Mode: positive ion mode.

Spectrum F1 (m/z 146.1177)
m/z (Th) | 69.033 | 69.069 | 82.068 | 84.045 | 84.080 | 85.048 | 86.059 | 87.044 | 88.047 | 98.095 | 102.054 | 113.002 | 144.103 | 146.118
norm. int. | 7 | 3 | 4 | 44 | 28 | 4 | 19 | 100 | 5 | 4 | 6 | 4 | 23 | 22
Tentatively Acetylcholine, CC(=O)OCC[N+](C)(C)C (C7H16NO2, [M]+). Confidence 0.54. Retention 15 s.
Possible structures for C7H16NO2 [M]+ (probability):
- 0.54 Acetylcholine, CC(=O)OCC[N+](C)(C)C
- 0.09 Deoxycarnitine, C[N+](C)(C)CCCC(=O)O
- 0.37 not listed
Peaks:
- 69.033 C4H5O+ (loss of C3H11NO)
- 84.045 C4H6NO+ (loss of C3H10O)
- 84.080 C5H10N+ (loss of C2H6O2)
- 86.059 C4H8NO+ (loss of C3H8O)
- 87.044 C4H7O2+ (loss of C3H9N)
- 102.054 C4H8NO2+ (loss of C3H8)
- 146.118 precursor

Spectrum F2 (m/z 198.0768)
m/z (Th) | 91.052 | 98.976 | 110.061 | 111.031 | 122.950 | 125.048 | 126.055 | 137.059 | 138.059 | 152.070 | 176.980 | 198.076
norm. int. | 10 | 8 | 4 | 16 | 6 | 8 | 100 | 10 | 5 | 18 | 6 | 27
Ion formula probably C9H12NO4+. Confidence 0.62. Retention 25 s.
Peaks:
- 110.061 C6H8NO+ (loss of C3H4O3)
- 126.055 C6H8NO2+ (loss of C3H4O2)
- 137.059 C8H9O2+ (loss of CH3NO2)
- 152.070 C8H10NO2+ (loss of CH2O2)
- 198.076 precursor

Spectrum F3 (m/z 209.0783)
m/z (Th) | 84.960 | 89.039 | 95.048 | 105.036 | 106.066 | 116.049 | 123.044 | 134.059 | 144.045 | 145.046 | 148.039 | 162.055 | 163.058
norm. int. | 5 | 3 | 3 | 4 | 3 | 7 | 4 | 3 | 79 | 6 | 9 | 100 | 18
No formula scored well. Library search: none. Retention 55 s.

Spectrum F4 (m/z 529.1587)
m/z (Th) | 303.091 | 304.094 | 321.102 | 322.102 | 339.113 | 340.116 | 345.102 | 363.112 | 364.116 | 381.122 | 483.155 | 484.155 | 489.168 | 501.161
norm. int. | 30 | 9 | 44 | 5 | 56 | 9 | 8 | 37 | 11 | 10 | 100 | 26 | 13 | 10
Mass differences fit CH2O2 to 483.155. Tentative formulas, best first: C33H25N2O3S+ 0.14; C23H30ClN2O10+ 0.09. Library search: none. Retention 163 s.

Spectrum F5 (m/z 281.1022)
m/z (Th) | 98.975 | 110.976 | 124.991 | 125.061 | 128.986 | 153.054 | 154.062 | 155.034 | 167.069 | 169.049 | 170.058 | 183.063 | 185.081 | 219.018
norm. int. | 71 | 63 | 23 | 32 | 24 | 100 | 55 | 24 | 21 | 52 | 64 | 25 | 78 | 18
Likely formula C14H16O6 ([M+H]+, ion C14H17O6+). Retention 188 s.

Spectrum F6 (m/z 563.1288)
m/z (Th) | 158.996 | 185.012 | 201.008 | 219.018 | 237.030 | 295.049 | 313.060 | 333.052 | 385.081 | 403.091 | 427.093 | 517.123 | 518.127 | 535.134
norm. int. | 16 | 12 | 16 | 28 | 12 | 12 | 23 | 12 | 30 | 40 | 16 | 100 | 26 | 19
Mass differences fit CO to 535.134, CH2O2 to 517.123. Tentative formulas, best first: C32H23N2O6S+ 0.09. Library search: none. Retention 188 s.

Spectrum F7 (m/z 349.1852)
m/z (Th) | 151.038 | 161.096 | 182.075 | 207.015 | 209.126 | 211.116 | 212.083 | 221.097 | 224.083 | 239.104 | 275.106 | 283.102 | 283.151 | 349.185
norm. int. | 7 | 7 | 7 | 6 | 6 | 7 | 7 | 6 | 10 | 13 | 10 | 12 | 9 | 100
Ion formula probably C14H30NaO8+. This ion alone may not settle the call. Retention 200 s.

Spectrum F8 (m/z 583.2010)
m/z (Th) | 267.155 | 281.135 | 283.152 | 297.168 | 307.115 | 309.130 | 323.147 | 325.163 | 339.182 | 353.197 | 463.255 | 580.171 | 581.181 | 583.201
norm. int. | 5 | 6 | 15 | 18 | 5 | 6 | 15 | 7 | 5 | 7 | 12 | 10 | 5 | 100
Tentative formulas, best first: C22H35N2O16+ 0.11. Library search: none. Retention 212 s.

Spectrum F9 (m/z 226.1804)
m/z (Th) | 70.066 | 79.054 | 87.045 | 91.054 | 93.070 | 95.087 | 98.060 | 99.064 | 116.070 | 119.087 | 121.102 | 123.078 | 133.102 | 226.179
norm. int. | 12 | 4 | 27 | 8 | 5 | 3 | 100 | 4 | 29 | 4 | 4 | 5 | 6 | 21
Likely formula C13H23NO2 ([M+H]+, ion C13H24NO2+). Confidence 0.90. Retention 225 s.
Peaks:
- 70.066 C4H8N+
- 79.054 C6H7+
- 87.045 C4H7O2+
- 91.054 C7H7+
- 93.070 C7H9+
- 98.060 C5H8NO+
- 116.070 C5H10NO2+
- 133.102 C10H13+ (loss of C3H11NO2)
- 226.179 precursor

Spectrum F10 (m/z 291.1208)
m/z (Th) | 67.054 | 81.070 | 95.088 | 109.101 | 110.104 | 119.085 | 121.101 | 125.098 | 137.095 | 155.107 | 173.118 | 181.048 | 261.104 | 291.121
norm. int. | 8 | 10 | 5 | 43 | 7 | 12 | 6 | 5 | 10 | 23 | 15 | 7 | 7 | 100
Low-mass fragments fit 121.101 C9H13+, 109.101 C8H13+. Tentative formulas, best first: C14H20NaO5+ 0.14. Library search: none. Retention 227 s.

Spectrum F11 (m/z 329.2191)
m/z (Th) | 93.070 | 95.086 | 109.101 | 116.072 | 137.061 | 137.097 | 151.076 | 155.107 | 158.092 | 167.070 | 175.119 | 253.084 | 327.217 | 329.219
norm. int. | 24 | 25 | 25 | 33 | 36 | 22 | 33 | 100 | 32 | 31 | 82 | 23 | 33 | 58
Low-mass fragments fit 116.072 C5H10NO2+, 109.101 C8H13+, 95.086 C7H11+, 93.070 C7H9+. Tentative formulas, best first: C15H29N4O4+ 0.14. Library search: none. Retention 230 s.

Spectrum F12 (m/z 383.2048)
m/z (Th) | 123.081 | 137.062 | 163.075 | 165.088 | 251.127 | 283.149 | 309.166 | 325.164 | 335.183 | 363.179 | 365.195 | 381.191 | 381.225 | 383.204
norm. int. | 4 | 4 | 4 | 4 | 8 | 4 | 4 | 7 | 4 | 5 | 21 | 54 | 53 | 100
Mass differences fit H2O to 365.195. No formula scored well. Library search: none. Retention 237 s.

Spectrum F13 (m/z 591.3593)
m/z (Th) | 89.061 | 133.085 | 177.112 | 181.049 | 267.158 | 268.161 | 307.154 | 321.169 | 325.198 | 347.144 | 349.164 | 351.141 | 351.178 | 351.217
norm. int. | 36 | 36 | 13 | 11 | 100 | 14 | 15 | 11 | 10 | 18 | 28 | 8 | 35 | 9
Ion formula probably C26H55O14+. This scan alone may not settle the call. Retention 238 s.

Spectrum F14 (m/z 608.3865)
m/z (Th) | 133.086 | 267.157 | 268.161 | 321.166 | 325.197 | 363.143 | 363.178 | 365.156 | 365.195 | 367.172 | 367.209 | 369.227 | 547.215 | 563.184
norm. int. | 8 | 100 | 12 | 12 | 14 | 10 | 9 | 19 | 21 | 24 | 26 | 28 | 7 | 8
Ion formula probably C26H58NO14+. This ion alone may not settle the call. Retention 239 s.

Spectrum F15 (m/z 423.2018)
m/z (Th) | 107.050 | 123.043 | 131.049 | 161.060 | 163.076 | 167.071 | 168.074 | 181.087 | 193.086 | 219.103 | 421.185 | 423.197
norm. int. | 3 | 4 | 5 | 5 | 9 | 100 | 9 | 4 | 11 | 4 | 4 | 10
Tentatively 5,5'-Dimethoxysecoisolariciresinol, COc1cc(CC(CO)C(CO)Cc2cc(OC)c(O)c(OC)c2)cc(OC)c1O (C22H30O8, [M+H]+). Likely class: Dibenzylbutane lignans. Confidence 0.54. Retention 243 s.
Possible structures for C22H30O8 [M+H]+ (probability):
- 0.54 5,5'-Dimethoxysecoisolariciresinol, COc1cc(CC(CO)C(CO)Cc2cc(OC)c(O)c(OC)c2)cc(OC)c1O
- 0.04 COc1cc(CC(O)C(O)CC(O)CCc2cc(OC)c(O)c(OC)c2)ccc1O
- 0.42 not listed
Peaks:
- 131.049 C9H7O+
- 161.060 C10H9O2+
- 163.076 C10H11O2+
- 167.071 C9H11O3+
- 181.087 C10H13O3+
- 193.086 C11H13O3+
- 219.103 C13H15O3+

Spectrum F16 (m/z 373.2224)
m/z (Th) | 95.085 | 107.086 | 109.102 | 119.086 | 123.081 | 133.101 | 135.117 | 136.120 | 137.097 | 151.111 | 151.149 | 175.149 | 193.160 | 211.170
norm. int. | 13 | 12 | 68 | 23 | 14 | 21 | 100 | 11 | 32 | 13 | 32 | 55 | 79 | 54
Likely formula C19H32O7 ([M+H]+, ion C19H33O7+). Likely class: Fatty Acyls. Confidence 0.97. Retention 249 s.
Possible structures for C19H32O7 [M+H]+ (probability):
- 0.12 CC1=CC(=O)CC(C)(C)C1CCC(C)OC1OC(CO)C(O)C(O)C1O
- 0.88 not listed
Peaks:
- 95.085 C7H11+
- 107.086 C8H11+
- 109.102 C8H13+
- 119.086 C9H11+
- 123.081 C8H11O+
- 133.101 C10H13+
- 135.117 C10H15+
- 137.097 C9H13O+
- 151.111 C10H15O+
- 151.149 C11H19+
- 175.149 C13H19+
- 193.160 C13H21O+
- 211.170 C13H23O2+

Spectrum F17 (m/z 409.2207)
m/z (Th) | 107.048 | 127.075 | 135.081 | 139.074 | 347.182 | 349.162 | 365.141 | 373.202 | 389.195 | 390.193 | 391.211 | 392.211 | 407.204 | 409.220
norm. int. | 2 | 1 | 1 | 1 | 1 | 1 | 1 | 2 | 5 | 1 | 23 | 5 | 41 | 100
Ion formula probably C20H34NaO7+. Retention 250 s.

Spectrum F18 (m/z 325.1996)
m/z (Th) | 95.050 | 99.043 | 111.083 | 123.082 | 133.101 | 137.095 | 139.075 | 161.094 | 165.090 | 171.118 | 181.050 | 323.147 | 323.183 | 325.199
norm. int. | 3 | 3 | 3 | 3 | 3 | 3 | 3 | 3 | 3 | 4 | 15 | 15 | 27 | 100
Low-mass fragments fit 171.118 C13H15+, 123.082 C8H11O+. No formula scored well. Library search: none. Retention 261 s.

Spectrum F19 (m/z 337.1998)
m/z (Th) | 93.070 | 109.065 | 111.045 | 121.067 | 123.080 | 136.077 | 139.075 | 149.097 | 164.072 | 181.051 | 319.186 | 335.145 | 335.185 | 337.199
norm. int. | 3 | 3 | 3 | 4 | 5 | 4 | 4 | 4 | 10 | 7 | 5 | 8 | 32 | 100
Ion formula probably C17H30NaO5+. The call may need more than this one scan. Retention 261 s.

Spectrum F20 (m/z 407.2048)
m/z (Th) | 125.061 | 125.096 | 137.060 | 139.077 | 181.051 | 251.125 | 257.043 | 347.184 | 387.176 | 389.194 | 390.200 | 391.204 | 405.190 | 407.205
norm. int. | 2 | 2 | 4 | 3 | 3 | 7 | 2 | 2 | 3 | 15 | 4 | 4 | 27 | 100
Ion formula probably C20H32NaO7+. Retention 263 s.

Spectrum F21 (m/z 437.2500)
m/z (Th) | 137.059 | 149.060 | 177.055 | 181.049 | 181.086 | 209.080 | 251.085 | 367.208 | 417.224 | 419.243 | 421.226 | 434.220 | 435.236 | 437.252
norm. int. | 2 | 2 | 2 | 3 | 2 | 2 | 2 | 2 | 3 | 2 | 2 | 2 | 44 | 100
Tentative formulas, best first: C19H37N2O9+ 0.43. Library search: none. Retention 263 s.

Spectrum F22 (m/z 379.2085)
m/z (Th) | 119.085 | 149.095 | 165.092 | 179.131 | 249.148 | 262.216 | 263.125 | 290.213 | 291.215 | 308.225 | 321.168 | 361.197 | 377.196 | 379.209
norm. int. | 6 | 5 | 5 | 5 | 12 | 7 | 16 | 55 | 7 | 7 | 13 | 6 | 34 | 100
Ion formula probably C19H32NaO6+. This scan alone may not settle the call. Retention 278 s.

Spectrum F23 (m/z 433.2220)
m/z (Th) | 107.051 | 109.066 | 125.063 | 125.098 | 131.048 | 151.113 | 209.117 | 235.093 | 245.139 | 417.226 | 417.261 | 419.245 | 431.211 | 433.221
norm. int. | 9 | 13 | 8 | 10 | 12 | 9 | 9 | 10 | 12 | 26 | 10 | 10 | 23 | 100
Ion formula probably C24H33O7+. Retention 281 s.

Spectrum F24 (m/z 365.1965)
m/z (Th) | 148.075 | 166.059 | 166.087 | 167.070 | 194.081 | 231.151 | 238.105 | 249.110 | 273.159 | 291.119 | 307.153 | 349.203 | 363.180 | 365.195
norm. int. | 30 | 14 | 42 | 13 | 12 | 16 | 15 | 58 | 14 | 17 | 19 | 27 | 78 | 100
Ion formula probably C20H29O6+. The call may need more than this one scan. Retention 282 s.

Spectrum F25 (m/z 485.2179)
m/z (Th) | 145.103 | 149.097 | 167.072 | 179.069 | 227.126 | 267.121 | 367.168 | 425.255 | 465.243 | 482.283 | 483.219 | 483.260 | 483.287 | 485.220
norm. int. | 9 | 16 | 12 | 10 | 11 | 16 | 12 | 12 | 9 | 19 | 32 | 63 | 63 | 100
Low-mass fragments fit 149.097 C10H13O+, 145.103 C11H13+. No formula scored well. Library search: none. Retention 287 s.

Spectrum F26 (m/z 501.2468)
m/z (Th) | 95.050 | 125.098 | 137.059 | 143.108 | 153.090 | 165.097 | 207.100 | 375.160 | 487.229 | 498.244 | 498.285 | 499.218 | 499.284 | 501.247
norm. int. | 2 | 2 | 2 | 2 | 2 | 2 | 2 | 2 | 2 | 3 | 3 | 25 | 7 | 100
Ion formula C26H38NaO8+; adduct and structure open. This ion alone may not settle the call. Retention 290 s.

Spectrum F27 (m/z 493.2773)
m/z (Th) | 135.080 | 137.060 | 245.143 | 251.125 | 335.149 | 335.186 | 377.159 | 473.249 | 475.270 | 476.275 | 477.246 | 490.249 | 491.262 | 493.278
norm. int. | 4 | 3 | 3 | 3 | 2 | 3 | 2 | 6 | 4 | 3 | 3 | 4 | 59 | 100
Tentative formulas, best first: C22H41N2O10+ 0.63. Top candidate: [M+H]+ of C22H40N2O10. If C22H41N2O10+: peaks explained: 477.246 C21H37N2O10+, 475.270 C22H39N2O9+, 377.159 C15H25N2O9+, 335.186 C19H27O5+, 251.125 C9H19N2O6+, 137.060 C8H9O2+, 135.080 C9H11O+. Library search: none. Retention 291 s.

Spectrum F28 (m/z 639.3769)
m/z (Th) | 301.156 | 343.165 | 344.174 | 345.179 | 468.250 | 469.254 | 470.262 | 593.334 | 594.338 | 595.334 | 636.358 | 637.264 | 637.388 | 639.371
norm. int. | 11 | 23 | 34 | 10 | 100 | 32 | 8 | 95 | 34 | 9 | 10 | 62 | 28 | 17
Likely formula C35H50N4O7 ([M+H]+, ion C35H51N4O7+). Likely class: Tetrapyrroles and derivatives. Confidence 0.89. Retention 292 s.
Peaks:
- 301.156 C17H21N2O3+
- 468.250 C26H34N3O5+
- 593.334 C33H45N4O6+ (loss of C2H6O)
- 639.371 precursor

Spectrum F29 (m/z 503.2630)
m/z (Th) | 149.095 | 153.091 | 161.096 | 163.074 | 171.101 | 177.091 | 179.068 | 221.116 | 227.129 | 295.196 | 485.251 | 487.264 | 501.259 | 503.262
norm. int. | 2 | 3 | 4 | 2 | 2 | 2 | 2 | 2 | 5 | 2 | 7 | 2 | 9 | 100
Ion formula probably C26H40NaO8+. This ion alone may not settle the call. Confidence 0.70. Retention 295 s.
Peaks:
- 153.091 C9H13O2+
- 161.096 C11H13O+
- 163.074 C8H12NaO2+
- 171.101 C9H15O3+
- 177.091 C11H13O2+
- 179.068 C8H12NaO3+
- 227.129 C12H19O4+
- 485.251 C26H38NaO7+ (loss of H2O)

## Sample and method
Species: Homo sapiens
Instrument: maXis
Preparation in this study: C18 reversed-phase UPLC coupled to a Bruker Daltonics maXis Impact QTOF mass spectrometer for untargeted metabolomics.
Sample: method: C18 RP-UPLC, Bruker maXis Impact
Study: ONR Fecal match - ONR Plasma match
Keywords: human feces, human plasma
